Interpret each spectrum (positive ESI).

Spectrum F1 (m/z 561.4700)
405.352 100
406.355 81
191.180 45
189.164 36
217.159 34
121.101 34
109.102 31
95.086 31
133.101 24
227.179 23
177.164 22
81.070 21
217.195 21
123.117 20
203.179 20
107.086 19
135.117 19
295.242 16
Fragments with one fitting formula: 123.117 C9H15+, 109.102 C8H13+, 107.086 C8H11+, 95.086 C7H11+, 81.070 C6H9+. Eluted at 9.2 min.

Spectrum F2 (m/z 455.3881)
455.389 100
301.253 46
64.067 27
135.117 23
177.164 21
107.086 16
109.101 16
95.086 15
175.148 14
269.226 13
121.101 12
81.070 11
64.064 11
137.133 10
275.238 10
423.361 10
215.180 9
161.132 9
Fragments with one fitting formula: 161.132 C12H17+, 137.133 C10H17+, 109.101 C8H13+, 107.086 C8H11+, 95.086 C7H11+, 81.070 C6H9+. Eluted at 9.2 min.

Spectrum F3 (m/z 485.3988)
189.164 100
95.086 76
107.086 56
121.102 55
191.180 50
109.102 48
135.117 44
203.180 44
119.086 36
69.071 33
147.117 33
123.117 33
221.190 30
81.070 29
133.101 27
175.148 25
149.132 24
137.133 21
Fragments with one fitting formula: 149.132 C11H17+, 147.117 C11H15+, 137.133 C10H17+, 123.117 C9H15+, 119.086 C9H11+, 109.102 C8H13+, 107.086 C8H11+, 95.086 C7H11+, 81.070 C6H9+. Eluted at 9.3 min.

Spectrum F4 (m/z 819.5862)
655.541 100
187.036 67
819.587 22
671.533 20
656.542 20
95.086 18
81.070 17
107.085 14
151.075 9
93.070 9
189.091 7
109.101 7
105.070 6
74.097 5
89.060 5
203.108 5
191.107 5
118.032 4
Fragments with one fitting formula: 109.101 C8H13+, 107.085 C8H11+, 105.070 C8H9+, 95.086 C7H11+, 93.070 C7H9+, 89.060 C4H9O2+, 81.070 C6H9+, 74.097 C4H12N+. Eluted at 9.7 min.

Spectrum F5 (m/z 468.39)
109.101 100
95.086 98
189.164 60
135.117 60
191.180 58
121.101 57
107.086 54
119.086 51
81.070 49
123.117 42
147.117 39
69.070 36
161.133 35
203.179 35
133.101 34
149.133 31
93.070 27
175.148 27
Best ion formula, uncertain: C32H51O2+. The selected precursor is its M+1 isotope peak. Estimated probability 0.62. Eluted at 9.8 min.

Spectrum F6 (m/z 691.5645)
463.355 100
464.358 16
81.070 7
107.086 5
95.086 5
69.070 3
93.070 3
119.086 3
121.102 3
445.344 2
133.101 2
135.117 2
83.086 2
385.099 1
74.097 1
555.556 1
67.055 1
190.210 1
Fragments with one fitting formula: 107.086 C8H11+, 95.086 C7H11+, 81.070 C6H9+. Eluted at 10.0 min.

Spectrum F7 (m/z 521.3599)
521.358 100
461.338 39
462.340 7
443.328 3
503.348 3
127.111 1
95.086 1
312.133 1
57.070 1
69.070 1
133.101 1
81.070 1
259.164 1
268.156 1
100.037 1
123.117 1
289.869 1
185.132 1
Not annotated. Eluted at 10.7 min.

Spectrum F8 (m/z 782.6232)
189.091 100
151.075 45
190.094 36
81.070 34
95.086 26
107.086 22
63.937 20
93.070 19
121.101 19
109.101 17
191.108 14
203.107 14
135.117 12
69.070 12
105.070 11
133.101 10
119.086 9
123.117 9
Fragments with one fitting formula: 123.117 C9H15+, 119.086 C9H11+, 109.101 C8H13+, 107.086 C8H11+, 105.070 C8H9+, 95.086 C7H11+, 93.070 C7H9+, 81.070 C6H9+, 69.070 C5H9+. Eluted at 10.9 min.

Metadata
Species: Euphorbiaceae
Instrument: Q-Exactive Plus
Preparation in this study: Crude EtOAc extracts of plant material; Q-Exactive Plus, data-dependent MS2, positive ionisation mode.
Extract: ethyl acetate
Setting: New Caledonia
Method: Q-Exactive Plus, ddMS2, positive mode
Material: plant crude extract
Project: New Caledonian Euphorbiaceae part1
Repository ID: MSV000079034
